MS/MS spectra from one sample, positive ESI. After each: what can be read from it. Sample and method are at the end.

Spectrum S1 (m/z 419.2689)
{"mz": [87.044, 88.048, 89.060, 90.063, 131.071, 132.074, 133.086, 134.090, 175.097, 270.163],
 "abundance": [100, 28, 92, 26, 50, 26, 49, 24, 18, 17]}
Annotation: Best ion formula, uncertain: C17H40NO10+. What was isolated is the M+1 isotope of that ion. Confidence 0.60. RT = 3.8 min

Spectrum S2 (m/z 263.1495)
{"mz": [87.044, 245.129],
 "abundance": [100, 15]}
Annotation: C12H23O6+; most likely C12H22O6 as [M+H]+. No structure assigned. Confidence 0.74. RT = 3.1 min.
Peaks:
  m/z 87.044 C4H7O2+

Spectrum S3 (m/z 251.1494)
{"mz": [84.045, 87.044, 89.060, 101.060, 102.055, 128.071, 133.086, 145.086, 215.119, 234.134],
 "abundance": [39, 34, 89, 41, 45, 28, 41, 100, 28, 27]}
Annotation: By mass alone: 145.086 C7H13O3+, 128.071 C6H10NO2+, 102.055 C4H8NO2+, 101.060 C5H9O2+, 89.060 C4H9O2+, 87.044 C4H7O2+, 84.045 C4H6NO+. Possible markers: 89.060 (polyethylene glycol unit), 84.045 (glutamate or glutamine fragment). RT = 3.0 min

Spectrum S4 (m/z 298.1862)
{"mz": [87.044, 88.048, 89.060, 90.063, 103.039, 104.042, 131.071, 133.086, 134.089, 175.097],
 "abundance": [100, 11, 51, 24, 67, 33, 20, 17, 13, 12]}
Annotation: C12H28NO7+; most likely C12H24O7 as [M+NH4]+. No structure assigned. A better scan would help confirm this. Confidence 0.92. RT = 3.0 min.
Candidates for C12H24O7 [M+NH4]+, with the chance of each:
  O=CCOCCOCCOCCOCCOCCO 17%
  1,4,7,10,13,16-hexaoxacyclooctadecan-2-ol, OC1COCCOCCOCCOCCOCCO1 6%
  not listed 77%
Peaks:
  m/z 131.071 C6H11O3+
  m/z 103.039 C4H7O3+
  m/z 89.060 C4H9O2+
  m/z 87.044 C4H7O2+

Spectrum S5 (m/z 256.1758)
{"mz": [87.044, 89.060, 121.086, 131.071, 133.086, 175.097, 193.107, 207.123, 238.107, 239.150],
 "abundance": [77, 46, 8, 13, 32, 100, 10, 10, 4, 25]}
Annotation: Tentatively 2-[2-[2-(2,2-dimethoxyethoxy)ethoxy]ethoxy]ethanol, COC(COCCOCCOCCO)OC or a related isomer (C10H22O6, [M+NH4]+). Likely class: Organooxygen compounds. Confidence 0.51. RT = 3.2 min.
Candidates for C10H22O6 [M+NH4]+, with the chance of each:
  2-[2-[2-(2,2-dimethoxyethoxy)ethoxy]ethoxy]ethanol, COC(COCCOCCOCCO)OC 46%
  pentaethylene glycol, OCCOCCOCCOCCOCCO 5%
  2-[2-(2,2-dimethoxyethoxy)ethoxy]-1,1-dimethoxyethane, COC(COCCOCC(OC)OC)OC 5%
  not listed 44%
Peaks:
  m/z 239.150 C10H23O6+ (loss of NH3)
  m/z 207.123 C9H19O5+ (loss of CH7NO)
  m/z 193.107 C8H17O5+ (loss of C2H9NO)
  m/z 175.097 C8H15O4+ (loss of C2H11NO2)
  m/z 131.071 C6H11O3+
  m/z 121.086 C5H13O3+
  m/z 89.060 C4H9O2+
  m/z 87.044 C4H7O2+

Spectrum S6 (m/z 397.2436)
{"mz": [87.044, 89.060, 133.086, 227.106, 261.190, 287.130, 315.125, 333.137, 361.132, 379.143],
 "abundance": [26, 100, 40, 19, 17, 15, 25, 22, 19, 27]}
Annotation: Best ion formula, uncertain: C18H37O9+. RT = 3.9 min

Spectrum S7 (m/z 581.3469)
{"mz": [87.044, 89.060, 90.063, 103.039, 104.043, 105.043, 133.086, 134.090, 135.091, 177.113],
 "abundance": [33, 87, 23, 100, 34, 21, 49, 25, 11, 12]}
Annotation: By mass alone: 103.039 C4H7O3+, 89.060 C4H9O2+, 87.044 C4H7O2+. Possible markers: 89.060 (polyethylene glycol unit). Tentative formulas, best first: C35H49O7+ 0.20. RT = 4.5 min

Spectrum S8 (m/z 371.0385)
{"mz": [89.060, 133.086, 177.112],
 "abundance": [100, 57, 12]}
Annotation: By mass alone: 89.060 C4H9O2+. Possible markers: 89.060 (polyethylene glycol unit). Tentative formulas, best first: C8H18N2NaO9P2+ 0.08. RT = 3.6 min

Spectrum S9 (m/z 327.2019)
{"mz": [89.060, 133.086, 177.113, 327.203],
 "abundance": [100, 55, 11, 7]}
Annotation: Tentatively heptaethylene glycol, OCCOCCOCCOCCOCCOCCOCCO or a related isomer (C14H30O8, [M+H]+). Confidence 0.69. RT = 4.6 min.
Candidates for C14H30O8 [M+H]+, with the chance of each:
  heptaethylene glycol, OCCOCCOCCOCCOCCOCCOCCO 14%
  not listed 86%
Peaks:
  m/z 327.203 precursor
  m/z 89.060 C4H9O2+

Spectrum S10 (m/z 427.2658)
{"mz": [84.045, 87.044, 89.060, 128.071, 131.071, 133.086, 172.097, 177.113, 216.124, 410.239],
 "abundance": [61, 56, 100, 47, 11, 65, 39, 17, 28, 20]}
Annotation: Best ion formula, uncertain: C18H39N2O9+. Another ion of the same compound would help confirm this. Confidence 0.50. RT = 4.5 min.
Peaks:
  m/z 410.239 C18H36NO9+ (loss of NH3)
  m/z 216.124 C10H18NO4+
  m/z 172.097 C8H14NO3+
  m/z 131.071 C6H11O3+
  m/z 128.071 C6H10NO2+
  m/z 89.060 C4H9O2+
  m/z 87.044 C4H7O2+
  m/z 84.045 C4H6NO+

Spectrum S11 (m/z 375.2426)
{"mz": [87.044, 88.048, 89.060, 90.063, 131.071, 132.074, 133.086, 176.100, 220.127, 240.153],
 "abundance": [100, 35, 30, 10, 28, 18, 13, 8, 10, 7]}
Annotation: C15H36NO9+; most likely C15H32O9 as [M+NH4]+. No structure assigned. What was isolated is the M+1 isotope of that ion. Confidence 0.75. RT = 3.5 min

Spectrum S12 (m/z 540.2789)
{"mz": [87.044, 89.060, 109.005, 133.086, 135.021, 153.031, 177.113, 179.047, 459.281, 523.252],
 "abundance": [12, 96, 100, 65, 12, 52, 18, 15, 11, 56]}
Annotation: Losses from the precursor: NH3 to 523.252. Tentative formulas, best first: C25H43NNaO10+ 0.56. Top candidate: [M+Na]+ of C25H43NO10. If C25H43NNaO10+: assigned ions: 523.252 C25H40NaO10+, 89.060 C4H9O2+, 87.044 C4H7O2+. RT = 3.5 min

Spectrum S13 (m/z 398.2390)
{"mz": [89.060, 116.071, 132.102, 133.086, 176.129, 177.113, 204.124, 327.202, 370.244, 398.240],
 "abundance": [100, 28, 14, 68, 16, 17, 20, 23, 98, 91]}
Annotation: C17H36NO9+; most likely C17H35NO9 as [M+H]+. No structure assigned. Confidence 0.81. RT = 3.7 min.
Peaks:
  m/z 398.240 precursor
  m/z 370.244 C16H36NO8+ (loss of CO)
  m/z 327.202 C14H31O8+ (loss of C3H5NO)
  m/z 204.124 C9H18NO4+
  m/z 176.129 C8H18NO3+
  m/z 132.102 C6H14NO2+
  m/z 116.071 C5H10NO2+
  m/z 89.060 C4H9O2+

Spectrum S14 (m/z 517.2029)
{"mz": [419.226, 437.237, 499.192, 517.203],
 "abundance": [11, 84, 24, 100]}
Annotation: C18H39NaO13P+; most likely C18H39O13P as [M+Na]+. No structure assigned. Confidence 0.88. RT = 3.2 min.
Candidates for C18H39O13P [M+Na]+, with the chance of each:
  O=P(O)(O)OCCOCCOCCOCCOCCOCCOCCOCCOCCO (in silico) 16%
  not listed 84%
Peaks:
  m/z 517.203 precursor
  m/z 499.192 C18H37NaO12P+ (loss of H2O)
  m/z 437.237 C18H38NaO10+ (loss of HPO3)
  m/z 419.226 C18H36NaO9+ (loss of H3PO4)

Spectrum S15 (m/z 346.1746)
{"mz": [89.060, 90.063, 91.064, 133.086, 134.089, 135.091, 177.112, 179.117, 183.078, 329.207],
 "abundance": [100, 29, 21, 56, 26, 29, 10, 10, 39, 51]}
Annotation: By mass alone: 89.060 C4H9O2+. Possible markers: 89.060 (polyethylene glycol unit). RT = 3.3 min

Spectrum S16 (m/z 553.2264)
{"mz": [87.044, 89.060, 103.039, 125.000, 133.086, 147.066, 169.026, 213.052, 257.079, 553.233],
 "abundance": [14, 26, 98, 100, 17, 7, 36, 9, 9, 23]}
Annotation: By mass alone: 147.066 C6H11O4+, 103.039 C4H7O3+, 89.060 C4H9O2+, 87.044 C4H7O2+. Possible markers: 89.060 (polyethylene glycol unit). Tentative formulas, best first: C25H38NaO12+ 0.28; C20H42O15P+ 0.14. RT = 3.5 min

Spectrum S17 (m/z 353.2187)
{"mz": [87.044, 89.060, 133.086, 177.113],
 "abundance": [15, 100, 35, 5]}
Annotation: Ion formula C16H33O8+; adduct and structure open. Confidence 1.00. RT = 3.6 min.
Candidates, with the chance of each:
  Octaethylene glycol, OCCOCCOCCOCCOCCOCCOCCOCCO as [M+H-H2O]+ 40%
  1,4,7,10,13,16,19,22-octaoxacyclotetracosane, C1COCCOCCOCCOCCOCCOCCOCCO1 as [M+H]+ 39%
  not listed 21%
Peaks:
  m/z 89.060 C4H9O2+
  m/z 87.044 C4H7O2+

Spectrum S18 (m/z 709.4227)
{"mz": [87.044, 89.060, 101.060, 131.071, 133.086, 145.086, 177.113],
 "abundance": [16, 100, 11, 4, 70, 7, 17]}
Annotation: Best ion formula, uncertain: C31H65O17+. Another ion of the same compound would help confirm this. Confidence 0.86. RT = 4.6 min.
Peaks:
  m/z 145.086 C7H13O3+
  m/z 131.071 C6H11O3+
  m/z 101.060 C5H9O2+
  m/z 89.060 C4H9O2+
  m/z 87.044 C4H7O2+

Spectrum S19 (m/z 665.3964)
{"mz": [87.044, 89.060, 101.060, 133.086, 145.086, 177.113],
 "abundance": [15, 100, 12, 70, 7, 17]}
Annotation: Best ion formula, uncertain: C29H61O16+. Confidence 0.56. RT = 4.5 min.
Candidates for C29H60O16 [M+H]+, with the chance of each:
  OCCOCCOCCOCCOCCOCCOCCOCC(O)COCCOCCOCCOCCOCCOCCO (in silico) 5%
  OCCOCCOCCOCCOCCOCCOCCOCCOCCOCCOCCOCCOCCOCC(O)CO (in silico) 3%
  OCCOCCOCCOCCOCCOCCOCCOCOCCOCCOCCOCCOCCOCCOCCO (in silico) 3%
  not listed 89%
Peaks:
  m/z 145.086 C7H13O3+
  m/z 101.060 C5H9O2+
  m/z 89.060 C4H9O2+
  m/z 87.044 C4H7O2+

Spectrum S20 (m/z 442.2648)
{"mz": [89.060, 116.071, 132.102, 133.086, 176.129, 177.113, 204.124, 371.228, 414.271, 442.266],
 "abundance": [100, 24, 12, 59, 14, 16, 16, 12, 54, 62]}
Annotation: C19H40NO10+; most likely C19H39NO10 as [M+H]+. No structure assigned. A better scan would help confirm this. Confidence 0.78. RT = 3.9 min.
Candidates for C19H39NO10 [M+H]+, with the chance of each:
  O=CN(CCOCCOCCOCCO)CCOCCOCCOCCOCCO (in silico) 13%
  not listed 87%
Peaks:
  m/z 442.266 precursor
  m/z 414.271 C18H40NO9+ (loss of CO)
  m/z 371.228 C16H35O9+ (loss of C3H5NO)
  m/z 204.124 C9H18NO4+
  m/z 176.129 C8H18NO3+
  m/z 132.102 C6H14NO2+
  m/z 116.071 C5H10NO2+
  m/z 89.060 C4H9O2+

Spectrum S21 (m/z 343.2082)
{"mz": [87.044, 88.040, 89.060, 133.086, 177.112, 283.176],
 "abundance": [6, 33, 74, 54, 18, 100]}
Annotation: [M+NH4]+ of C13H27NO8; best candidate, uncertain: NC(=O)OCCOCCOCCOCCOCCOCCO. Likely class: Carboxylic acids and derivatives. Confidence 0.62. RT = 3.2 min.
Candidates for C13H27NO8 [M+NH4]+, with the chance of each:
  NC(=O)OCCOCCOCCOCCOCCOCCO 62%
  not listed 38%
Peaks:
  m/z 283.176 C12H27O7+ (loss of CH4N2O)
  m/z 89.060 C4H9O2+
  m/z 88.040 C3H6NO2+
  m/z 87.044 C4H7O2+

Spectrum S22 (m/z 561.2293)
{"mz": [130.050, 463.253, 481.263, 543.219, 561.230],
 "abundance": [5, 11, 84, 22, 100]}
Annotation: C20H43NaO14P+; most likely C20H43O14P as [M+Na]+. No structure assigned. Confidence 0.79. RT = 3.4 min.
Candidates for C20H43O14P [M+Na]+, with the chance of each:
  O=P(O)(O)OCCOCCOCCOCCOCCOCCOCCOCCOCCOCCO (in silico) 16%
  not listed 84%
Peaks:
  m/z 561.230 precursor
  m/z 543.219 C20H41NaO13P+ (loss of H2O)
  m/z 481.263 C20H42NaO11+ (loss of HPO3)
  m/z 463.253 C20H40NaO10+ (loss of H3PO4)

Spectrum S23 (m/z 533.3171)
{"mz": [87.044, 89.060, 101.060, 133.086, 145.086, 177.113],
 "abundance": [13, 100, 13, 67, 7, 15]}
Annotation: Tentatively OCCOCCOCCOCC(COCCOCCO)(COCCOCCO)COCCOCCO or a related isomer (C23H48O13, [M+H]+). Confidence 0.50. RT = 4.1 min.
Peaks:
  m/z 145.086 C7H13O3+
  m/z 101.060 C5H9O2+
  m/z 89.060 C4H9O2+
  m/z 87.044 C4H7O2+

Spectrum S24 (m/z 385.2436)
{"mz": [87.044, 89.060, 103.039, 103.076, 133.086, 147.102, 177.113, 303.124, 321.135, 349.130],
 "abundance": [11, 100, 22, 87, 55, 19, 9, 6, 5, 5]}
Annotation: [M+H]+ of C17H36O9; best candidate, uncertain: COCCOCCOCCOCCOCCOCCOCCOCCO. Likely class: Organooxygen compounds. Confidence 0.63. RT = 4.2 min.
Candidates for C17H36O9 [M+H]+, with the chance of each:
  COCCOCCOCCOCCOCCOCCOCCOCCO 63%
  not listed 37%
Peaks:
  m/z 147.102 C7H15O3+
  m/z 103.076 C5H11O2+
  m/z 103.039 C4H7O3+
  m/z 89.060 C4H9O2+
  m/z 87.044 C4H7O2+

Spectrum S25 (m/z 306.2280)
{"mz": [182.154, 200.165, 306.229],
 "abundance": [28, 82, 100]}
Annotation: C15H32NO5+; most likely C15H31NO5 as [M+H]+. No structure assigned. Confidence 0.71. RT = 4.0 min.
Candidates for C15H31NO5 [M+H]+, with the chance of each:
  9-hydroxy-N-[2-[2-(2-hydroxyethoxy)ethoxy]ethyl]nonanamide, O=C(CCCCCCCCO)NCCOCCOCCO 10%
  not listed 90%
Peaks:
  m/z 306.229 precursor
  m/z 200.165 C11H22NO2+

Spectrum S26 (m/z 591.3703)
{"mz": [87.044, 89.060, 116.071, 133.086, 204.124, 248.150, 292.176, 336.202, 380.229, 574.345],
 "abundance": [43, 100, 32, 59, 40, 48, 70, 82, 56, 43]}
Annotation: Best ion formula, uncertain: C25H55N2O13+. Another ion of the same compound would help confirm this. Confidence 0.72. RT = 4.3 min.
Peaks:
  m/z 574.345 C25H52NO13+ (loss of NH3)
  m/z 292.176 C13H26NO6+
  m/z 248.150 C11H22NO5+
  m/z 204.124 C9H18NO4+
  m/z 116.071 C5H10NO2+
  m/z 89.060 C4H9O2+
  m/z 87.044 C4H7O2+

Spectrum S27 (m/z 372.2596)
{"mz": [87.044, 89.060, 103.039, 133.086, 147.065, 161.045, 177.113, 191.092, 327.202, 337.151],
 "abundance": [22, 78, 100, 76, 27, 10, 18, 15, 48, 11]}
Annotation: C16H38NO8+; most likely C16H34O8 as [M+NH4]+. No structure assigned. Confidence 0.82. RT = 3.3 min.
Candidates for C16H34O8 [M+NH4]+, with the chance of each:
  CCOCCOCCOCCOCCOCCOCCOCCO 13%
  not listed 87%
Peaks:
  m/z 327.202 C14H31O8+ (loss of C2H7N)
  m/z 191.092 C8H15O5+
  m/z 161.045 C6H9O5+
  m/z 147.065 C6H11O4+
  m/z 103.039 C4H7O3+
  m/z 89.060 C4H9O2+
  m/z 87.044 C4H7O2+

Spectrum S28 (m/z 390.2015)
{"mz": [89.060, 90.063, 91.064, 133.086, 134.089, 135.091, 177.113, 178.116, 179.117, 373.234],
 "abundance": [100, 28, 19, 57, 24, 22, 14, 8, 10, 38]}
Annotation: By mass alone: 89.060 C4H9O2+. Possible markers: 89.060 (polyethylene glycol unit). RT = 3.6 min

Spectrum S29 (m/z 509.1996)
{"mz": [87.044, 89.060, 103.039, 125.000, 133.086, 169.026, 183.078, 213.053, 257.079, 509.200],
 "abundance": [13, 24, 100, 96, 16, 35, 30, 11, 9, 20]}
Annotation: By mass alone: 103.039 C4H7O3+, 89.060 C4H9O2+, 87.044 C4H7O2+. Possible markers: 89.060 (polyethylene glycol unit). Tentative formulas, best first: C23H34NaO11+ 0.30. RT = 3.2 min

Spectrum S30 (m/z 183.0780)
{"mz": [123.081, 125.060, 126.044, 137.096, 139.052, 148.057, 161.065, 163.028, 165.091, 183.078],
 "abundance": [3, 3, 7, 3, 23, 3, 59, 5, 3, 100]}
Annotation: Unknown. RT = 3.2 min

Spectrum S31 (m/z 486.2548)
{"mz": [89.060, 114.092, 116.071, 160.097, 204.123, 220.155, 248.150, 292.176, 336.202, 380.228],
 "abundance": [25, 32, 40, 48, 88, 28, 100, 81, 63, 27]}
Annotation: Best ion formula, uncertain: C20H40NO12+. Confidence 0.52. RT = 3.9 min.
Peaks:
  m/z 380.228 C17H34NO8+
  m/z 336.202 C15H30NO7+
  m/z 292.176 C13H26NO6+
  m/z 248.150 C11H22NO5+
  m/z 220.155 C10H22NO4+
  m/z 204.123 C9H18NO4+
  m/z 160.097 C7H14NO3+
  m/z 89.060 C4H9O2+

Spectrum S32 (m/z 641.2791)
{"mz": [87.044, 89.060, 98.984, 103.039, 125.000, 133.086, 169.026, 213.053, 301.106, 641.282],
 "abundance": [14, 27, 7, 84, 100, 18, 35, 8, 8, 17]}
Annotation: By mass alone: 103.039 C4H7O3+, 89.060 C4H9O2+, 87.044 C4H7O2+. Possible markers: 89.060 (polyethylene glycol unit). Tentative formulas, best first: C29H46NaO14+ 0.23; C24H50O17P+ 0.11. RT = 3.9 min

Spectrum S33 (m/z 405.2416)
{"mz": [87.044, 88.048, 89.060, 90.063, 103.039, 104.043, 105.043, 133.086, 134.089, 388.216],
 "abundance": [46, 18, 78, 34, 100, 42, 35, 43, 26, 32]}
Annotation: Losses from the precursor: NH3 to 388.216. By mass alone: 103.039 C4H7O3+, 89.060 C4H9O2+, 87.044 C4H7O2+. Possible markers: 89.060 (polyethylene glycol unit). Tentative formulas, best first: C19H37N2O5S+ 0.31. RT = 3.7 min

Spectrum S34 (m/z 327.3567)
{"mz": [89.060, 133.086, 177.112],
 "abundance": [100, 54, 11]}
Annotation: By mass alone: 89.060 C4H9O2+. Possible markers: 89.060 (polyethylene glycol unit). RT = 3.3 min

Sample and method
Source given for the study: environmental samples
Instrument: Q Exactive
This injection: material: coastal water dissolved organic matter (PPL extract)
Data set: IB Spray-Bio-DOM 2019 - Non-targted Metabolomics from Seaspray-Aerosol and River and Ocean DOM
